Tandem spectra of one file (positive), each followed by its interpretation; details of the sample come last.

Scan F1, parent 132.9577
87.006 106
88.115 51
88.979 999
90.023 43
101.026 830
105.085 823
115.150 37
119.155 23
Likely inorganic or metal-containing ion. This scan alone may not settle the call. tR 622 s.

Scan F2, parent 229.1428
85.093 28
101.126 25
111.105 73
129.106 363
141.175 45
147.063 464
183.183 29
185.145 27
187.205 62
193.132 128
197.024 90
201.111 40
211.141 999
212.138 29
Best ion formula, uncertain: C12H21O4+. This scan alone may not settle the call. Some main peaks are unassigned, so the spectrum may be mixed. tR 623 s.

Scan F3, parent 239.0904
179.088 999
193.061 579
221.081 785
Best ion formula, uncertain: C12H15O5+. This scan alone may not settle the call. Some main peaks are unassigned, so the spectrum may be mixed. tR 621 s.

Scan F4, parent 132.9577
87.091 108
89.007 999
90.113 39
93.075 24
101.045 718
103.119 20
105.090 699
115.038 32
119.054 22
Likely inorganic or metal-containing ion. This scan alone may not settle the call. tR 620 s.

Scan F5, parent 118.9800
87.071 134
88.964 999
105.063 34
Likely inorganic or metal-containing ion. This scan alone may not settle the call. tR 620 s.

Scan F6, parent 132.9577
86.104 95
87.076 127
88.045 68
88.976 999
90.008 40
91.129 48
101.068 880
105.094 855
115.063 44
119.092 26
Likely inorganic or metal-containing ion. This scan alone may not settle the call. tR 621 s.

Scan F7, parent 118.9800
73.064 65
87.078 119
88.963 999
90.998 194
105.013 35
Likely inorganic or metal-containing ion. This scan alone may not settle the call. tR 621 s.

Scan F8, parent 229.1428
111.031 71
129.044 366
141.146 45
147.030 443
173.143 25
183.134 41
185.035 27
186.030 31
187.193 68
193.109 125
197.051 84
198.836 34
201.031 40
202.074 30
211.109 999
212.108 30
Best ion formula, uncertain: C12H21O4+. This scan alone may not settle the call. Some main peaks are unassigned, so the spectrum may be mixed. tR 621 s.

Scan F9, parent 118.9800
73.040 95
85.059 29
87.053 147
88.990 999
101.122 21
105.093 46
Likely inorganic or metal-containing ion. This scan alone may not settle the call. tR 623 s.

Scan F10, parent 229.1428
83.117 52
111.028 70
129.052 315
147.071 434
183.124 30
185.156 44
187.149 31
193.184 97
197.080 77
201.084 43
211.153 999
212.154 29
Best ion formula, uncertain: C12H21O4+. This scan alone may not settle the call. Some main peaks are unassigned, so the spectrum may be mixed. tR 620 s.

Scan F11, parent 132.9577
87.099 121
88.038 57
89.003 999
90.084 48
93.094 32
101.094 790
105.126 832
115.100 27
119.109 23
Likely inorganic or metal-containing ion. This scan alone may not settle the call. tR 623 s.

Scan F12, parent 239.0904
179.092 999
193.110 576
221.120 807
Best ion formula, uncertain: C12H15O5+. This scan alone may not settle the call. Some main peaks are unassigned, so the spectrum may be mixed. tR 620 s.

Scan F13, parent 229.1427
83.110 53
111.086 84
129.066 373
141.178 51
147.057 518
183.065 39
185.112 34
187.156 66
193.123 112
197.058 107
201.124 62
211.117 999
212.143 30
Composition C12H21O4+; not identified further. This scan alone may not settle the call. Some main peaks are unassigned, so the spectrum may be mixed. tR 622 s.

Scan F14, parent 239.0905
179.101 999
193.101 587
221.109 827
Best ion formula, uncertain: C12H15O5+. This scan alone may not settle the call. Some main peaks are unassigned, so the spectrum may be mixed. tR 622 s.

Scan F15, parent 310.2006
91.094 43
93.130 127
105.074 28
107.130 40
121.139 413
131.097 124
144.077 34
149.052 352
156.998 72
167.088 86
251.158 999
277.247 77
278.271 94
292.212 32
Best ion formula, uncertain: C15H29NNaO4+. Another ion of the same compound would help confirm this. Some main peaks are unassigned, so the spectrum may be mixed. tR 623 s.

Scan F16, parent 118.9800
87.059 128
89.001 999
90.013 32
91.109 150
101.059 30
Likely inorganic or metal-containing ion. This scan alone may not settle the call. tR 622 s.

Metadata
Sample origin: Homo sapiens
Instrument: LTQ Orbitrap Velos (Thermo Scientific)
Preparation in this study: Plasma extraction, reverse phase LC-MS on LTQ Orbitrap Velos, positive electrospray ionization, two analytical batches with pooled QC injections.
Material: maternal plasma
Title: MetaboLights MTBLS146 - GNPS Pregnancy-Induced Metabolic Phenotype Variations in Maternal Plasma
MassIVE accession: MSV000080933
